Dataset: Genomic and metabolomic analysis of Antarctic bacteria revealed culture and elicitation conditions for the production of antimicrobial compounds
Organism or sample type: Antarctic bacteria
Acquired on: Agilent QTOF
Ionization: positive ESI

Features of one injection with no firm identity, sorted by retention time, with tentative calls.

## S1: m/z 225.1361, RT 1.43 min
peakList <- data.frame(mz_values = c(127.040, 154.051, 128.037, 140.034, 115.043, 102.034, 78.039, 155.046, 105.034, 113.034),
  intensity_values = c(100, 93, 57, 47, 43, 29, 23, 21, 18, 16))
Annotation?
C15H17N2+; most likely C15H16N2 as [M+H]+. No structure assigned. A better scan would help confirm this.
Structure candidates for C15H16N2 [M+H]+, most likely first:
1-butyl-9H-pyrido[3,4-b]indole, CCCCc1nccc2c1[nH]c1ccccc12: 21%
1-(2-methylpropyl)-9H-pyrido[3,4-b]indole, CC(C)Cc1nccc2c1[nH]c1ccccc12: 15%
other: 64%
Fragment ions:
m/z 102.034 C7H4N+ (loss of C8H13N)

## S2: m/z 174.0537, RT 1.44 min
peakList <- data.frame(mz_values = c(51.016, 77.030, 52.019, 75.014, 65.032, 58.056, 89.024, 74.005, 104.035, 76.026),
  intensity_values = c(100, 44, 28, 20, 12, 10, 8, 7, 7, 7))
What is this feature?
Composition C10H8NO2+; not identified further. A better scan would help confirm this. Some main peaks are unassigned, so the spectrum may be mixed.

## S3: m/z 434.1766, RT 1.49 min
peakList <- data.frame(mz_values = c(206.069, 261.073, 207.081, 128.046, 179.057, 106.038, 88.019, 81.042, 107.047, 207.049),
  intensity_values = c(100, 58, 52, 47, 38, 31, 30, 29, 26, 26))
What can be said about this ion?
Unassigned.

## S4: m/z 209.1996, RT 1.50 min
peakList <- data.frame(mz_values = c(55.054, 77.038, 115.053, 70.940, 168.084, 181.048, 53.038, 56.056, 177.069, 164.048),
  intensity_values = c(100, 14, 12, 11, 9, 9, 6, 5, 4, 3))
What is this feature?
Ion formula probably C13H25N2+.
Structure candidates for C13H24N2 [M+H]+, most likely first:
N,N'-dicyclohexylmethanimidamide, C(=NC1CCCCC1)NC1CCCCC1: 13%
other: 87%
Fragment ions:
m/z 53.038 C4H5+ (loss of C9H20N2)
m/z 55.054 C4H7+ (loss of C9H18N2)
m/z 77.038 C6H5+ (loss of C7H20N2)

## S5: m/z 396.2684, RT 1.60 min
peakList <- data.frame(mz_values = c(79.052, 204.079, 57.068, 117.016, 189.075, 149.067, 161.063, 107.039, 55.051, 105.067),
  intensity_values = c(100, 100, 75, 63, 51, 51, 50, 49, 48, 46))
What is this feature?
Fragments with one fitting formula: 57.068 C4H9+.

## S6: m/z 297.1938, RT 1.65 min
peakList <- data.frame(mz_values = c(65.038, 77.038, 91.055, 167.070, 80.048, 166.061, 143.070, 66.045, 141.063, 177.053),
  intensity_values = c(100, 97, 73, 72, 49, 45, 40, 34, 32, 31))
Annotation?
Ion formula probably C19H25N2O+. A better scan would help confirm this.

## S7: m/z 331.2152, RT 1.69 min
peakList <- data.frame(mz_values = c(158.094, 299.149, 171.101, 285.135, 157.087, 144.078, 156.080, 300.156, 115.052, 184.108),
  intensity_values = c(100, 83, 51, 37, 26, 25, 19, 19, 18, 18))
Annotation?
Ion formula probably C23H27N2+. A better scan would help confirm this. Some main peaks are unassigned, so the spectrum may be mixed.

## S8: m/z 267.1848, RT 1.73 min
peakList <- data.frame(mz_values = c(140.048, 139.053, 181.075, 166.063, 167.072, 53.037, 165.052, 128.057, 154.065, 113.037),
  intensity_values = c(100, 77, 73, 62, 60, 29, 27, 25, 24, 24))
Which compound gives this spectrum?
Probably not a sample metabolite as such: calcium adduct ion, CaC14H29NO+.

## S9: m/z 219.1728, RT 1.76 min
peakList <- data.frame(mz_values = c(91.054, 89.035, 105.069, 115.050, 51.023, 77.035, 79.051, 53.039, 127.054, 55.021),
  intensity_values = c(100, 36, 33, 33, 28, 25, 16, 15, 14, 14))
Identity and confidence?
C15H23O+; most likely C15H22O as [M+H]+. No structure assigned. A better scan would help confirm this.
Fragment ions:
m/z 51.023 C4H3+ (loss of C11H20O)
m/z 53.039 C4H5+ (loss of C11H18O)
m/z 91.054 C7H7+ (loss of C8H16O)
m/z 105.069 C8H9+ (loss of C7H14O)

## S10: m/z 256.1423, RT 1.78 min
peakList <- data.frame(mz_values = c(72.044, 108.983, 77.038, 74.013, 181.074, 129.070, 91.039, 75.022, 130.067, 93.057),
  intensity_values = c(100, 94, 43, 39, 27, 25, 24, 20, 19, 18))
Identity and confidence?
Fragments with one fitting formula: 72.044 C3H6NO+.

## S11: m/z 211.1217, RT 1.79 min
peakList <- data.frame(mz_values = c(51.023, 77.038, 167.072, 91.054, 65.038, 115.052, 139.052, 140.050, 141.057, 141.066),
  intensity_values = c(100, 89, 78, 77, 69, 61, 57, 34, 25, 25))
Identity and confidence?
C14H15N2+; most likely C14H14N2 as [M+H]+. No structure assigned.
Structure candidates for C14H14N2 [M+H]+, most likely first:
N,N-diphenylaziridin-1-amine, c1ccc(N(c2ccccc2)N2CC2)cc1: 7%
2-ethenyl-1,1-diphenylhydrazine, C=CNN(c1ccccc1)c1ccccc1: 5%
other: 88%
Fragment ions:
m/z 51.023 C4H3+ (loss of C10H12N2)
m/z 65.038 C5H5+ (loss of C9H10N2)
m/z 77.038 C6H5+ (loss of C8H10N2)
m/z 91.054 C7H7+ (loss of C7H8N2)
m/z 139.052 C11H7+ (loss of C3H8N2)
m/z 140.050 C10H6N+ (loss of C4H9N)

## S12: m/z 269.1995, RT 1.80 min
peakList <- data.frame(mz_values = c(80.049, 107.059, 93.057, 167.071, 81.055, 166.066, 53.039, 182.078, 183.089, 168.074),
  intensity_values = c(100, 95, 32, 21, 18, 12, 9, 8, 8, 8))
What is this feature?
Likely 6PPD, CC(C)CC(C)Nc1ccc(Nc2ccccc2)cc1 (C18H24N2, [M+H]+). Likely class: Organonitrogen compounds.
Structure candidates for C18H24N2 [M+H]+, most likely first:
6PPD, CC(C)CC(C)Nc1ccc(Nc2ccccc2)cc1: 88%
4-N-hexan-2-yl-1-N-phenylbenzene-1,4-diamine, CCCCC(C)Nc1ccc(Nc2ccccc2)cc1: 4%
other: 8%
Fragment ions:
m/z 53.039 C4H5+
m/z 80.049 C5H6N+ (loss of C13H19N)
m/z 107.059 C6H7N2+ (loss of C12H18)

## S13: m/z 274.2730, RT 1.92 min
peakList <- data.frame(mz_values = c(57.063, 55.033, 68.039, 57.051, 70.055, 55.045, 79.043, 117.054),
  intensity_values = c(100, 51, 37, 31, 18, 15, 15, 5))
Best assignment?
Composition C16H36NO2+; not identified further. A better scan would help confirm this. Some main peaks are unassigned, so the spectrum may be mixed.

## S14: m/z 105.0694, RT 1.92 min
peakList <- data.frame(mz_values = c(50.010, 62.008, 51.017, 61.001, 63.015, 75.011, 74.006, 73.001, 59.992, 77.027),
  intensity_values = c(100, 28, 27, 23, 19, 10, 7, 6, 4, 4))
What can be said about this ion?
Composition C8H9+; not identified further. Some main peaks are unassigned, so the spectrum may be mixed.

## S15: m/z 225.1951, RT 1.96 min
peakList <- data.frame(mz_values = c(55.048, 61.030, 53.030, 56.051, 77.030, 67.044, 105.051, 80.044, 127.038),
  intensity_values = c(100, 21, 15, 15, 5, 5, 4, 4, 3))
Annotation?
Ion formula probably C13H25N2O+. A better scan would help confirm this. Some main peaks are unassigned, so the spectrum may be mixed.

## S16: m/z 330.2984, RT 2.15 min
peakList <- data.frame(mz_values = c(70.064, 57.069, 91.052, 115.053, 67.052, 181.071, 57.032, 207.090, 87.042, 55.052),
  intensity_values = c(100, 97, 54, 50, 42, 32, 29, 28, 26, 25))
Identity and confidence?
Ion formula probably C19H40NO3+. Some main peaks are unassigned, so the spectrum may be mixed.

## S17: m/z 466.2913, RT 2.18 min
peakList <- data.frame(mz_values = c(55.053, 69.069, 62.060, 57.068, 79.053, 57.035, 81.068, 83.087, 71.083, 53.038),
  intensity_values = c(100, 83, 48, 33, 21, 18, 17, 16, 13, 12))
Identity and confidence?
C22H45NO7P+; most likely C22H44NO7P as [M+H]+. No structure assigned. Likely class: Glycerophospholipids.
Fragment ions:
m/z 53.038 C4H5+
m/z 55.053 C4H7+
m/z 57.035 C3H5O+
m/z 57.068 C4H9+
m/z 62.060 C2H8NO+
m/z 69.069 C5H9+
m/z 79.053 C6H7+
m/z 81.068 C6H9+

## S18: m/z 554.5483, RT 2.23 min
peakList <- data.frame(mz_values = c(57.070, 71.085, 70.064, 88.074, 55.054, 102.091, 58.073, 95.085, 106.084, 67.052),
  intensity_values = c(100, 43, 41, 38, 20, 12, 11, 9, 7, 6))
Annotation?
Ion formula probably C35H72NO3+.
Fragment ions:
m/z 55.054 C4H7+
m/z 57.070 C4H9+
m/z 71.085 C5H11+
m/z 95.085 C7H11+

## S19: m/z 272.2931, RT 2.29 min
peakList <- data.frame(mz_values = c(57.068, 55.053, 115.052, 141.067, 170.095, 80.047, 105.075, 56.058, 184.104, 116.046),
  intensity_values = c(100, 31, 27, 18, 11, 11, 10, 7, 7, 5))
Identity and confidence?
Ion formula probably C17H38NO+. A better scan would help confirm this.
Fragment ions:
m/z 55.053 C4H7+
m/z 57.068 C4H9+

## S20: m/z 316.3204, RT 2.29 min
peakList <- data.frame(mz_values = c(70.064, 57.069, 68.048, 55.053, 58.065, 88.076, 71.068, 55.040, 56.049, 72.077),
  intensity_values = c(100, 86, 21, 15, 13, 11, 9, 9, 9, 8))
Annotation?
[M+H]+ of C19H41NO2; a weak lead is 2-[2-hydroxyethyl(pentadecyl)amino]ethanol, CCCCCCCCCCCCCCCN(CCO)CCO or something close to it. Likely class: Organonitrogen compounds.
Structure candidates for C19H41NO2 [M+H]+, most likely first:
2-[2-hydroxyethyl(pentadecyl)amino]ethanol, CCCCCCCCCCCCCCCN(CCO)CCO: 55%
other: 45%
Fragment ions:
m/z 55.053 C4H7+
m/z 56.049 C3H6N+
m/z 57.069 C4H9+
m/z 58.065 C3H8N+
m/z 68.048 C4H6N+
m/z 70.064 C4H8N+
m/z 88.076 C4H10NO+

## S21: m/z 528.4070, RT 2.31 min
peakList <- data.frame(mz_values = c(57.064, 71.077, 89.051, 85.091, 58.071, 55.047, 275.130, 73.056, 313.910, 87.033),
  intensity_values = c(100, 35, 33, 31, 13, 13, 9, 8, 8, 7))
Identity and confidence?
Ion formula probably C26H58NO9+. A better scan would help confirm this. Some main peaks are unassigned, so the spectrum may be mixed.

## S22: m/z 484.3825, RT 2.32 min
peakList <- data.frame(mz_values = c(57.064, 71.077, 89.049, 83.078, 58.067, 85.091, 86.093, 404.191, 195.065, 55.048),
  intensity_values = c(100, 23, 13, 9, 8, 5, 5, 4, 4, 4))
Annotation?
Ion formula probably C24H54NO8+. A better scan would help confirm this. Some main peaks are unassigned, so the spectrum may be mixed.

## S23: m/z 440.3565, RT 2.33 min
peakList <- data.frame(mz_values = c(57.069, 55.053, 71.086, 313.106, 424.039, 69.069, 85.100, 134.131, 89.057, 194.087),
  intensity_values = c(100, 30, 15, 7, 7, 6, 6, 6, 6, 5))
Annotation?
C22H50NO7+; most likely C22H46O7 as [M+NH4]+. No structure assigned. Likely class: Organooxygen compounds.
Structure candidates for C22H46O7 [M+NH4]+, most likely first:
CCCCCCCCCCOCCOCCOCCOCCOCCOCCO: 50%
other: 50%
Fragment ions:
m/z 55.053 C4H7+
m/z 57.069 C4H9+
m/z 69.069 C5H9+
m/z 71.086 C5H11+
m/z 85.100 C6H13+

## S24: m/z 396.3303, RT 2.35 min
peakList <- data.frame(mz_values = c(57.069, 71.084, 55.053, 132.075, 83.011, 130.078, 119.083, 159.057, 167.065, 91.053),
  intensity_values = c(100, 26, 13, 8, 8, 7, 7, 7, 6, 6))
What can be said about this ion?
Ion formula probably C20H46NO6+.
Structure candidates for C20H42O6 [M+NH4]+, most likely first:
2-[2-[2-[2-(2-decoxyethoxy)ethoxy]ethoxy]ethoxy]ethanol, CCCCCCCCCCOCCOCCOCCOCCOCCO: 16%
CCCCC(CC)CCCOCCOCCOCCOCCOCCO: 6%
CCCCCCC(C)CCOCCOCCOCCOCCOCCO: 4%
other: 74%
Fragment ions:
m/z 55.053 C4H7+
m/z 57.069 C4H9+
m/z 91.053 C7H7+

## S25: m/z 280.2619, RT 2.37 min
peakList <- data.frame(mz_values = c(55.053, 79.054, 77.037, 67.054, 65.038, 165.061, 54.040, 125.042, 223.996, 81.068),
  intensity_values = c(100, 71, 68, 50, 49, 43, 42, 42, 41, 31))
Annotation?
Ion formula probably C18H34NO+.
Fragment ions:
m/z 55.053 C4H7+
m/z 65.038 C5H5+
m/z 67.054 C5H7+
m/z 77.037 C6H5+
m/z 79.054 C6H7+

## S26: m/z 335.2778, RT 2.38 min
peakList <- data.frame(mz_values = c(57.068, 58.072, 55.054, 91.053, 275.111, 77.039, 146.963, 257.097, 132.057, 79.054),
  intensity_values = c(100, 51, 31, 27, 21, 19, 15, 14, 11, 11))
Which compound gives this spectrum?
Composition C18H39O5+; not identified further. A better scan would help confirm this. Some main peaks are unassigned, so the spectrum may be mixed.

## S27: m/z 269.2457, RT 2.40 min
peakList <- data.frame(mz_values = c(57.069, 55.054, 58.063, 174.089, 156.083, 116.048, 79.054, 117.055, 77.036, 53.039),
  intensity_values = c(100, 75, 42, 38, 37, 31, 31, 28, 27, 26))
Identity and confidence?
Ion formula probably C17H33O2+. Some main peaks are unassigned, so the spectrum may be mixed.

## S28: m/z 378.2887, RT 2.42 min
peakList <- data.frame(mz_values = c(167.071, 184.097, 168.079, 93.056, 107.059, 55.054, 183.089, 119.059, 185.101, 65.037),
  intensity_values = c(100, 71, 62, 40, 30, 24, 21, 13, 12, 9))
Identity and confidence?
Fragments with one fitting formula: 55.054 C4H7+.

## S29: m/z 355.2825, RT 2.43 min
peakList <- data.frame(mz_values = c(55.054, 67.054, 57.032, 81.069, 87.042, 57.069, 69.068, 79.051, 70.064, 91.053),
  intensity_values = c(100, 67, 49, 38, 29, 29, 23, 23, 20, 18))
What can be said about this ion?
Fragments with one fitting formula: 70.064 C4H8N+, 69.068 C5H9+, 67.054 C5H7+, 57.069 C4H9+, 57.032 C3H5O+, 55.054 C4H7+. Often a marker: 70.064 (proline immonium); isomers are possible.

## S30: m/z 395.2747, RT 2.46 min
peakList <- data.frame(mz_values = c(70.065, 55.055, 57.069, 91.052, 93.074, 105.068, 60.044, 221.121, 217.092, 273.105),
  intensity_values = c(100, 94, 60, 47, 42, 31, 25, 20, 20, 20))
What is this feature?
Fragments with one fitting formula: 70.065 C4H8N+, 60.044 C2H6NO+, 57.069 C4H9+, 55.055 C4H7+. Often a marker: 70.065 (proline immonium); isomers are possible.
